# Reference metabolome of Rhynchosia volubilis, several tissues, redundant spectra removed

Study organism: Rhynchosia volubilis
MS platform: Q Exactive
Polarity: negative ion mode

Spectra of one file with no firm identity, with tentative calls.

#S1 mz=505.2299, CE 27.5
59.0139:100[C2H3O2-] 71.0139:23[C3H3O2-] 85.0296:19[C4H5O2-] 101.0245:17[C4H5O3-] 268.0373:17[C15H8O5-•] 283.0616:27 339.0507:20 385.0555:19 403.1978:34[C19H31O9-] 445.2080:25[C21H33O10- (loss of C2H4O2)]
Best ion formula, uncertain: C23H37O12-. (p = 0.85)

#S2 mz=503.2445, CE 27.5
119.0505:20[C8H7O-] 201.0554:4[C12H9O3-] 231.0659:4[C13H11O4-] 243.0662:26[C14H11O4-] 255.1753:7[C18H23O-] 309.0781:5[C18H13O5-] 377.1394:48[C23H21O5-] 421.2033:4[C26H29O5- (loss of C5H6O)] 434.1737:5[C26H26O6-•] 503.2446:100[C31H35O6- precursor]
Best ion formula, uncertain: C31H35O6-. (p = 0.80)

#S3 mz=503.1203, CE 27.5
59.0139:37[C2H3O2-] 71.0139:26[C3H3O2-] 85.0296:34[C4H5O2-] 89.0246:48[C3H5O3-] 149.0458:15[C5H9O5-] 283.0617:27[C16H11O5-] 311.0568:54[C17H11O6-] 341.0626:17 413.0882:100[C21H17O9- (loss of C3H6O3)] 503.1232:26[C24H23O12- precursor]
Best ion formula, uncertain: C24H23O12-. (p = 0.86)
